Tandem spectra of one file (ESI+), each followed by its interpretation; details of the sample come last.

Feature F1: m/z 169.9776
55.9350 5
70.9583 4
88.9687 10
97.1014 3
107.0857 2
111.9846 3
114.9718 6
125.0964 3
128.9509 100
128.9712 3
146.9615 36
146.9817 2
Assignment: Reads as inorganic or metal-containing ion. tR 4.4 min.

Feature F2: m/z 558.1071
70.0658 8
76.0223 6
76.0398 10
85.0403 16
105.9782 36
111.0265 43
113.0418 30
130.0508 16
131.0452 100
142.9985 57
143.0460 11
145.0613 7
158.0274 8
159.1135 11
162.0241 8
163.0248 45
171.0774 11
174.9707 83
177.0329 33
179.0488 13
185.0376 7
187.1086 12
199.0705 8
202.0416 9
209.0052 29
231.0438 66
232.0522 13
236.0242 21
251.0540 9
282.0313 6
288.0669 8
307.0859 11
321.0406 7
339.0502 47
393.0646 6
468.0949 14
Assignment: Small ions: 159.1135 C7H15N2O2+, 145.0613 C5H9N2O3+, 76.0398 C2H6NO2+. No confident formula. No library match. tR 4.4 min.

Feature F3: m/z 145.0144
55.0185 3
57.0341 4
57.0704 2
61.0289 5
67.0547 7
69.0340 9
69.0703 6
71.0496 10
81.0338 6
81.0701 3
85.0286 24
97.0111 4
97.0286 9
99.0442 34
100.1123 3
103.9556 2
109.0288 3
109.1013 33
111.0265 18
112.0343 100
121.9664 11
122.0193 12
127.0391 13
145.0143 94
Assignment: Tentative composition C6H9S2+. This spectrum alone may not be enough to confirm it. tR 4.4 min.

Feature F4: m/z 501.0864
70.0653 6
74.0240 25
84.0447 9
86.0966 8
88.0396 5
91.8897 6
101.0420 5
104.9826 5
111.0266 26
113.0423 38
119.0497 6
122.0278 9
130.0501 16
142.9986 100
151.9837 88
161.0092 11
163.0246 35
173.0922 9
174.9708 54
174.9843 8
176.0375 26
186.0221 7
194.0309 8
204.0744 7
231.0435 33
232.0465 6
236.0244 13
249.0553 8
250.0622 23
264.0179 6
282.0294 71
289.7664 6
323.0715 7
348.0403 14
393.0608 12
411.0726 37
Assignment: Small ions: 173.0922 C7H13N2O3+, 130.0501 C5H8NO3+, 88.0396 C3H6NO2+, 86.0966 C5H12N+, 84.0447 C4H6NO+, 74.0240 C2H4NO2+, 70.0653 C4H8N+. No confident formula. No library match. tR 4.4 min.

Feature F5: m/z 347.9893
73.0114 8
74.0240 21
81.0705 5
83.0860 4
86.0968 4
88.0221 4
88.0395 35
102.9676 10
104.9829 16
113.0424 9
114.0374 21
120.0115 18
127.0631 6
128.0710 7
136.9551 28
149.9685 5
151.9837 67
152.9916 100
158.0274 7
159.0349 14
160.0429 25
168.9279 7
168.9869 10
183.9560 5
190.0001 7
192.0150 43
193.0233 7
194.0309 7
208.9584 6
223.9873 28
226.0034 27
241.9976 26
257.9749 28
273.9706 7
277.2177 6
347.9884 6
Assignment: Small ions: 128.0710 C6H10NO2+, 88.0395 C3H6NO2+, 74.0240 C2H4NO2+. No confident formula. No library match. tR 4.4 min.

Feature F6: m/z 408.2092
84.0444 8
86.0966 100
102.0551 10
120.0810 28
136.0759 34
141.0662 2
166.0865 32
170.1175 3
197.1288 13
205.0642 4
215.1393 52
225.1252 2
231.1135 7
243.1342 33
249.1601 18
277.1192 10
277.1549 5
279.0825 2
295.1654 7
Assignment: Small ions: 166.0865 C9H12NO2+, 136.0759 C8H10NO+, 120.0810 C8H10N+, 102.0551 C4H8NO2+, 86.0966 C5H12N+, 84.0444 C4H6NO+. No confident formula. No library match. tR 4.5 min.

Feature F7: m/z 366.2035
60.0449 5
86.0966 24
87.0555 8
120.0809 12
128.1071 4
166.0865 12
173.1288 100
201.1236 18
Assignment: [M+H]+ of C18H27N3O5; a weak lead is Ser-Leu-Phe, CC(C)CC(NC(=O)C(N)CO)C(=O)NC(Cc1ccccc1)C(=O)O or something close to it. tR 4.5 min.
Peak assignments: 201.1236 = C9H17N2O3+; 173.1288 = C8H17N2O2+; 166.0865 = C9H12NO2+; 128.1071 = C7H14NO+; 120.0809 = C8H10N+; 87.0555 = C3H7N2O+; 86.0966 = C5H12N+; 60.0449 = C2H6NO+
Candidates for C18H27N3O5 [M+H]+, with the chance of each: Ser-Leu-Phe, CC(C)CC(NC(=O)C(N)CO)C(=O)NC(Cc1ccccc1)C(=O)O, p=26%; Ser-Ile-Phe, CCC(C)C(NC(=O)C(N)CO)C(=O)NC(Cc1ccccc1)C(=O)O, p=7%; none of these, p=67%

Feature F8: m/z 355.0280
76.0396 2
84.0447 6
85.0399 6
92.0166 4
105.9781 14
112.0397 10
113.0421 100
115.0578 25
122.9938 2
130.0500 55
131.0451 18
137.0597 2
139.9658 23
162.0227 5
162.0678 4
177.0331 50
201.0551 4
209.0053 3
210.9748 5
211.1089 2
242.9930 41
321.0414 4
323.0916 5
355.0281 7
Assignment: Small ions: 130.0500 C5H8NO3+, 112.0397 C5H6NO2+, 85.0399 C3H5N2O+, 84.0447 C4H6NO+. No confident formula. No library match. tR 4.5 min.

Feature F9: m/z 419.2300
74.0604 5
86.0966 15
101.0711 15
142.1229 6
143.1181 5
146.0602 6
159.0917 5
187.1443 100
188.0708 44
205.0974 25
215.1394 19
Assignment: C21H31N4O5+; most likely C21H30N4O5 as [M+H]+. No structure assigned. tR 4.5 min.
Peak assignments: 215.1394 = C10H19N2O3+; 205.0974 = C11H13N2O2+; 188.0708 = C11H10NO2+; 187.1443 = C9H19N2O2+; 159.0917 = C10H11N2+; 146.0602 = C9H8NO+; 143.1181 = C7H15N2O+; 142.1229 = C8H16NO+; 101.0711 = C4H9N2O+; 86.0966 = C5H12N+; 74.0604 = C3H8NO+
Candidates for C21H30N4O5 [M+H]+, with the chance of each: CC(C)CC(NC(=O)C(N)C(C)O)C(=O)NC(Cc1c[nH]c2ccccc12)C(=O)O, p=6%; CCC(C)C(NC(=O)C(N)C(C)O)C(=O)NC(Cc1c[nH]c2ccccc12)C(=O)O, p=5%; none of these, p=89%

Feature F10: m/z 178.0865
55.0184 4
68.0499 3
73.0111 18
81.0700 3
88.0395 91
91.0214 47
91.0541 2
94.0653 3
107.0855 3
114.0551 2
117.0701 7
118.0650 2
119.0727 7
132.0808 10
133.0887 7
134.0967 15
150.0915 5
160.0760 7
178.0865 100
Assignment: Tentative composition C10H12NO2+. tR 4.6 min.
Peak assignments: 178.0865 = C10H12NO2+ (precursor); 160.0760 = C10H10NO+; 150.0915 = C9H12NO+; 134.0967 = C9H12N+; 132.0808 = C9H10N+; 117.0701 = C9H9+; 88.0395 = C3H6NO2+; 55.0184 = C3H3O+

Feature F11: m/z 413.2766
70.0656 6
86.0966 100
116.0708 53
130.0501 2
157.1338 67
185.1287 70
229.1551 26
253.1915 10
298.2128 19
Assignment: [M+H]+ of C20H36N4O5; a weak lead is CCC(C)C(N)C(=O)NC(CC(C)C)C(=O)NC(C)C(=O)N1CCCC1C(=O)O or something close to it. tR 4.6 min.
Peak assignments: 298.2128 = C15H28N3O3+; 253.1915 = C14H25N2O2+; 229.1551 = C11H21N2O3+; 185.1287 = C9H17N2O2+; 157.1338 = C8H17N2O+; 116.0708 = C5H10NO2+; 86.0966 = C5H12N+; 70.0656 = C4H8N+

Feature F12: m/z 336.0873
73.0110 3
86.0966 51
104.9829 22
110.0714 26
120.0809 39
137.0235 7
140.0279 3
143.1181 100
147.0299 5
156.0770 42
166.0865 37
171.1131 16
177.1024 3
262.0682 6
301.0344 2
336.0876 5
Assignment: Small ions: 171.1131 C8H15N2O2+, 166.0865 C9H12NO2+, 156.0770 C6H10N3O2+, 143.1181 C7H15N2O+, 120.0809 C8H10N+, 110.0714 C5H8N3+, 86.0966 C5H12N+. No confident formula. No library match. tR 4.6 min.

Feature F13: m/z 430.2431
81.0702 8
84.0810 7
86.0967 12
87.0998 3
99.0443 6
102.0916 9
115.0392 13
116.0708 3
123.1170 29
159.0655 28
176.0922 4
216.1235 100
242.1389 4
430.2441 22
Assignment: Likely COC(=O)CCC(=O)OCCN1C(C)(C)CC(OC(=O)CCC(=O)OC)CC1(C)C (C21H35NO8, [M+H]+). tR 4.6 min.
Peak assignments: 430.2441 = C21H36NO8+ (precursor); 216.1235 = C10H18NO4+; 176.0922 = C7H14NO4+; 159.0655 = C7H11O4+ (piece *CCOC(=O)CCC(=O)OC); 123.1170 = C9H15+; 115.0392 = C5H7O3+ (piece *C(=O)CCC(=O)OC); 102.0916 = C5H12NO+; 99.0443 = C5H7O2+; 86.0967 = C5H12N+; 84.0810 = C5H10N+ tetrahydropyridinium (piperidine type); 81.0702 = C6H9+
Candidates for C21H35NO8 [M+H]+, with the chance of each: COC(=O)CCC(=O)OCCN1C(C)(C)CC(OC(=O)CCC(=O)OC)CC1(C)C, p=77%; none of these, p=23%

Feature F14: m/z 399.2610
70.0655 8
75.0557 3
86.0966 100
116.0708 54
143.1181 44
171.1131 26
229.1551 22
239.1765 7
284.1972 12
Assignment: [M+H]+ of C19H34N4O5; a weak lead is Ile-Gly-Leu-Pro, CCC(C)C(N)C(=O)NCC(=O)NC(CC(C)C)C(=O)N1CCCC1C(=O)O or something close to it. tR 4.6 min.
Peak assignments: 284.1972 = C14H26N3O3+; 239.1765 = C13H23N2O2+; 229.1551 = C11H21N2O3+; 171.1131 = C8H15N2O2+; 143.1181 = C7H15N2O+; 116.0708 = C5H10NO2+; 86.0966 = C5H12N+; 70.0655 = C4H8N+

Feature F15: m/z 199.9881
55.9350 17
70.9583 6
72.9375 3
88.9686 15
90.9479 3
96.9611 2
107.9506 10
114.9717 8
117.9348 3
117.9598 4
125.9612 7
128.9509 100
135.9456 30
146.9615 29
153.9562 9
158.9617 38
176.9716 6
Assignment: Reads as inorganic or metal-containing ion. tR 4.6 min.

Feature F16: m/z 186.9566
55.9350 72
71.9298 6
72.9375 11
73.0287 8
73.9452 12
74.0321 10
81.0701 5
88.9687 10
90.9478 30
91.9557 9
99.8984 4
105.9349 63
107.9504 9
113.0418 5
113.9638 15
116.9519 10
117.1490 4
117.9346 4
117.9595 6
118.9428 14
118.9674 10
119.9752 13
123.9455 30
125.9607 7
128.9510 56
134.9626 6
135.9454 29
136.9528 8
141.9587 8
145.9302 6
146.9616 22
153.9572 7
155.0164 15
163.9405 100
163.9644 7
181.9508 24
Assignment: Reads as inorganic or metal-containing ion. tR 4.6 min.

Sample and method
MS platform: Q Exactive
Study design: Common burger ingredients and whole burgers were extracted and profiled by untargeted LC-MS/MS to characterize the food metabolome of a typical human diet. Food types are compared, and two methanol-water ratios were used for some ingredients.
Sample metadata: extract: methanol-water 1:1; material: Onions; method: reverse phase C18, positive ESI, Q Exactive
Data set: Burger ingredients common human diet
MassIVE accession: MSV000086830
